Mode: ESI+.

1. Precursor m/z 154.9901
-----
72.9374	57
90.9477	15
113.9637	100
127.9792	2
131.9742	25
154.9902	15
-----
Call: Reads as inorganic or metal-containing ion. RT = 7.9 min

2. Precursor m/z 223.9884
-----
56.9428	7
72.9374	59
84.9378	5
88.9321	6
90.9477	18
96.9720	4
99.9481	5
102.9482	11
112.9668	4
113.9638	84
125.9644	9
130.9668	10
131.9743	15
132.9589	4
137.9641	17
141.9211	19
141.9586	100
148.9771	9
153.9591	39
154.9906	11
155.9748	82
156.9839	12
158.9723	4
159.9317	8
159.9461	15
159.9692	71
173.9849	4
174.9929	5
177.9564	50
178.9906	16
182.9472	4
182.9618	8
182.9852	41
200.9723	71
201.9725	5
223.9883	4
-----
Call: Reads as inorganic or metal-containing ion. RT = 7.7 min

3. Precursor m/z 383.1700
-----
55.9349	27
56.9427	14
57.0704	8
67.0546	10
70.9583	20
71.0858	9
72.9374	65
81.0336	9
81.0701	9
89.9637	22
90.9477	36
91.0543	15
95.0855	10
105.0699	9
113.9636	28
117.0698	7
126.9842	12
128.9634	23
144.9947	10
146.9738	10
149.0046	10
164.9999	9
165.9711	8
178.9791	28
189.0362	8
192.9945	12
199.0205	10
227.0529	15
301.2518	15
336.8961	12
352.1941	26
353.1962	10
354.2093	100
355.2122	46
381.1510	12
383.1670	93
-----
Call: Probably not a sample metabolite as such: iron adduct ion, FeC13H33N3O6+. This scan alone may not settle the call. RT = 7.8 min

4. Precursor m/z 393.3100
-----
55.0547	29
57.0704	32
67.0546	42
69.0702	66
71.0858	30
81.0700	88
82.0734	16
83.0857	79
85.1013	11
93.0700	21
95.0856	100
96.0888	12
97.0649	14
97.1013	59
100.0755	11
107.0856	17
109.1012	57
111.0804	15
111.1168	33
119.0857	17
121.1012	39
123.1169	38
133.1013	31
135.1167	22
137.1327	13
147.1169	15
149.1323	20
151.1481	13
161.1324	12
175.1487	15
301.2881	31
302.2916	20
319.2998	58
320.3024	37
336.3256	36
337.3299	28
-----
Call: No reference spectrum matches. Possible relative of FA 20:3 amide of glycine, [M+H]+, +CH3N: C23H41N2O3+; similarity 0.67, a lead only. Tentative formulas, best first: C23H41N2O3+ (87% of fragment height). Low-mass fragments fit 161.1324 C12H17+, 151.1481 C11H19+, 149.1323 C11H17+, 147.1169 C11H15+, 137.1327 C10H17+, 135.1167 C10H15+, 133.1013 C10H13+, 123.1169 C9H15+, 121.1012 C9H13+, 119.0857 C9H11+, 111.1168 C8H15+, 111.0804 C7H11O+, 109.1012 C8H13+, 107.0856 C8H11+, 100.0755 C5H10NO+, 97.1013 C7H13+, 97.0649 C6H9O+, 95.0856 C7H11+, 93.0700 C7H9+, 85.1013 C6H13+, 83.0857 C6H11+, 81.0700 C6H9+, 71.0858 C5H11+, 69.0702 C5H9+, 67.0546 C5H7+, 57.0704 C4H9+, 55.0547 C4H7+. RT = 7.7 min

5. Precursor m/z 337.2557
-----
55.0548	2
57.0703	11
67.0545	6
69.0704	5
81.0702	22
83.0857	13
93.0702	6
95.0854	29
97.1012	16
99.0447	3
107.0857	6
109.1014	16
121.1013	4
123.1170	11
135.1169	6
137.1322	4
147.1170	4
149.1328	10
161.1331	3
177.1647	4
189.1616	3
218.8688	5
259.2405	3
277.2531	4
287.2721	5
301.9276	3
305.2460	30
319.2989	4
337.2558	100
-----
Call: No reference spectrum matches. No formula scored well. Low-mass fragments fit 161.1331 C12H17+, 149.1328 C11H17+, 147.1170 C11H15+, 137.1322 C10H17+, 135.1169 C10H15+, 123.1170 C9H15+, 121.1013 C9H13+, 109.1014 C8H13+, 107.0857 C8H11+, 99.0447 C5H7O2+, 97.1012 C7H13+, 95.0854 C7H11+, 93.0702 C7H9+, 83.0857 C6H11+, 81.0702 C6H9+, 69.0704 C5H9+, 67.0545 C5H7+, 57.0703 C4H9+, 55.0548 C4H7+. RT = 7.8 min

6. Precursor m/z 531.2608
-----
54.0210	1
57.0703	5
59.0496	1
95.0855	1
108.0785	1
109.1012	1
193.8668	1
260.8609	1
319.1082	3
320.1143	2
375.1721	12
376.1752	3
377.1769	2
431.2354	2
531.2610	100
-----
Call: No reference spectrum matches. No formula scored well. Low-mass fragments fit 109.1012 C8H13+, 95.0855 C7H11+, 59.0496 C3H7O+, 57.0703 C4H9+. RT = 7.7 min

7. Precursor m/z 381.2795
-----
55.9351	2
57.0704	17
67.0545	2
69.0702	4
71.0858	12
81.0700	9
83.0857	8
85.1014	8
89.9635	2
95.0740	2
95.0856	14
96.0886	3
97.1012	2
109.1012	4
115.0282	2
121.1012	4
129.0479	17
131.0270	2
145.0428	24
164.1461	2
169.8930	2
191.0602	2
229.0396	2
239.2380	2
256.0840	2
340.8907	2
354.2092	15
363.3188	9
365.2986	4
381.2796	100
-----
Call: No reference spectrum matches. No formula scored well. Low-mass fragments fit 121.1012 C9H13+, 109.1012 C8H13+, 97.1012 C7H13+, 95.0856 C7H11+, 85.1014 C6H13+, 83.0857 C6H11+, 81.0700 C6H9+, 71.0858 C5H11+, 69.0702 C5H9+, 67.0545 C5H7+, 57.0704 C4H9+. RT = 7.8 min

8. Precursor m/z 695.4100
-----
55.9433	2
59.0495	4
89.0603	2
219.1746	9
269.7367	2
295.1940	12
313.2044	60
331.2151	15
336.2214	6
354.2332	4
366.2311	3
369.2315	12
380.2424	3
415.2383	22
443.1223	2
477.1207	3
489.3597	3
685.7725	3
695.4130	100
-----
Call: Tentative composition C39H60NaO9+. Another ion of the same compound would help confirm this. Some main peaks are unassigned, so the spectrum may be mixed. RT = 7.8 min

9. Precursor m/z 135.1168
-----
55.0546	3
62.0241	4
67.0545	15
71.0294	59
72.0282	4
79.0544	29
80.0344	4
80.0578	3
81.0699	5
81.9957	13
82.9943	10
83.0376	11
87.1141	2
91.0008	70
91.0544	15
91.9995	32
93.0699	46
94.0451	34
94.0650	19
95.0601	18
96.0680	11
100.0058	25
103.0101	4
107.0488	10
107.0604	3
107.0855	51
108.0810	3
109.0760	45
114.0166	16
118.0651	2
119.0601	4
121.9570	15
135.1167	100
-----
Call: Ion formula C10H15+; adduct and structure open. May be an in-source fragment. RT = 7.9 min

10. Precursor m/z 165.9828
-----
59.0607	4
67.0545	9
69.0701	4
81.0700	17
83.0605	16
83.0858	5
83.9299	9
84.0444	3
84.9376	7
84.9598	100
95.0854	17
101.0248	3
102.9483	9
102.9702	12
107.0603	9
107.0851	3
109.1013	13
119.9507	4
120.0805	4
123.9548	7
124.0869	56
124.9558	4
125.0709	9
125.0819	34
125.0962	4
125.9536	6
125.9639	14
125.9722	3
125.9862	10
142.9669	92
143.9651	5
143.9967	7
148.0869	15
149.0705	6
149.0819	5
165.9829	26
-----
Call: Reads as inorganic or metal-containing ion. This scan alone may not settle the call. RT = 7.8 min

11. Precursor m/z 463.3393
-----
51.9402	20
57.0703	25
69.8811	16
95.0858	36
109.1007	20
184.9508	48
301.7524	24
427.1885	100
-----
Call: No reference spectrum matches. No formula scored well. Low-mass fragments fit 109.1007 C8H13+, 95.0858 C7H11+, 57.0703 C4H9+. RT = 7.8 min

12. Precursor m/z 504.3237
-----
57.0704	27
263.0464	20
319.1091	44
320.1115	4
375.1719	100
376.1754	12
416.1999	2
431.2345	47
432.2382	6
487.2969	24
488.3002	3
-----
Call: [M+NH4]+ of C29H43O4P; best candidate, uncertain: CC(C)(C)c1cc2c(c(C(C)(C)C)c1)OP(=O)(O)Oc1c(cc(C(C)(C)C)cc1C(C)(C)C)C2. RT = 7.7 min.
Peaks:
- 487.2969 = C29H44O4P+ loss of NH3
- 431.2345 = C25H36O4P+ loss of C4H11N
- 375.1719 = C21H28O4P+
- 319.1091 = C17H20O4P+
- 263.0464 = C13H12O4P+
- 57.0704 = C4H9+
Possible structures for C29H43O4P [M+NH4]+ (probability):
- CC(C)(C)c1cc2c(c(C(C)(C)C)c1)OP(=O)(O)Oc1c(cc(C(C)(C)C)cc1C(C)(C)C)C2: 0.62
- other: 0.38

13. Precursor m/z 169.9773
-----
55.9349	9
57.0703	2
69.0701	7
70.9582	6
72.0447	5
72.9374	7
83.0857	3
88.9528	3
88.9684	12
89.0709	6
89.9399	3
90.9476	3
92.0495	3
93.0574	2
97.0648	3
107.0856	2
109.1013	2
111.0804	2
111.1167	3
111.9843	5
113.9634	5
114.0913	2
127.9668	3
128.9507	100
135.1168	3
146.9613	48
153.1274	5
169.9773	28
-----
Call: Reads as inorganic or metal-containing ion. RT = 7.8 min

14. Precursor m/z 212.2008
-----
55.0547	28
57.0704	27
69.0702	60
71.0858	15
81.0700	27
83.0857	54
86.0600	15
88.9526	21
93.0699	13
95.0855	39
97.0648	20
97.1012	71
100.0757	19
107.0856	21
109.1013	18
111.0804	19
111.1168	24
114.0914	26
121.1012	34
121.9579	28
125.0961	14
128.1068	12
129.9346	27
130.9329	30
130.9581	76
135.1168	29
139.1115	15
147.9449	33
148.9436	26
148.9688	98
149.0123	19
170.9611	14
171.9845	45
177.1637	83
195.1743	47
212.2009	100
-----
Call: Ion formula C13H26NO+; adduct and structure open. This scan alone may not settle the call. RT = 7.8 min.
Peaks:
- 212.2009 = precursor
- 195.1743 = C13H23O+ loss of NH3
- 177.1637 = C13H21+ loss of H2O + NH3
- 139.1115 = C9H15O+ loss of C4H11N
- 135.1168 = C10H15+ loss of C3H11NO
- 128.1068 = C7H14NO+ loss of C6H12
- 125.0961 = C8H13O+ loss of C5H13N
- 114.0914 = C6H12NO+ loss of C7H14
- 111.1168 = C8H15+
- 111.0804 = C7H11O+
- 109.1013 = C8H13+
- 107.0856 = C8H11+
- 100.0757 = C5H10NO+
- 97.1012 = C7H13+
- 97.0648 = C6H9O+
- 95.0855 = C7H11+
- 93.0699 = C7H9+
- 86.0600 = C4H8NO+
- 83.0857 = C6H11+
- 81.0700 = C6H9+
- 71.0858 = C5H11+
- 69.0702 = C5H9+
- 57.0704 = C4H9+
- 55.0547 = C4H7+

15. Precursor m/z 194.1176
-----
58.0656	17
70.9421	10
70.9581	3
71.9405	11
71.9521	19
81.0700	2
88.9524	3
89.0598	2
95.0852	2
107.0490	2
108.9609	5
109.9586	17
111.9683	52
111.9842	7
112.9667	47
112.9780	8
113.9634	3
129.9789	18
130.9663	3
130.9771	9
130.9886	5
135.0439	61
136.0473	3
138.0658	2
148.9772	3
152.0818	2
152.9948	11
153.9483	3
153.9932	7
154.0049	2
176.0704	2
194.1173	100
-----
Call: [M]+ of C11H16NO2; best candidate, uncertain: (4-carboxyphenyl)methyl-trimethylazanium, C[N+](C)(C)Cc1ccc(C(=O)O)cc1. RT = 7.8 min

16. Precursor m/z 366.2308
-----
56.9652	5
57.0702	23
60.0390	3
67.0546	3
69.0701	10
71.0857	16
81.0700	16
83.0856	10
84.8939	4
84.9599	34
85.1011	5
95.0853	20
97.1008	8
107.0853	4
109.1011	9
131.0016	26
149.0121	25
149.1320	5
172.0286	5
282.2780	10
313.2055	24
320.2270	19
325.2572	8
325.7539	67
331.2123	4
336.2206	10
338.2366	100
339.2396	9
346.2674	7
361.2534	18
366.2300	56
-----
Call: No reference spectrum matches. No formula scored well. Precursor loses CO to 338.2366, CH2O to 336.2206. Low-mass fragments fit 149.1320 C11H17+, 109.1011 C8H13+, 97.1008 C7H13+, 95.0853 C7H11+, 83.0856 C6H11+, 81.0700 C6H9+, 71.0857 C5H11+, 69.0701 C5H9+, 57.0702 C4H9+. RT = 7.8 min

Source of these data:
Organism or sample type: Mus musculus
Mass spectrometer: Q Exactive
Method: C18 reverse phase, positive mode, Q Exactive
Extract: methanol-water (4:1)
Material: serum
Treatment: control (no sleep deprivation)
Health: healthy
Strain: C57BL/6N
Dataset: ONR Primary - plasma
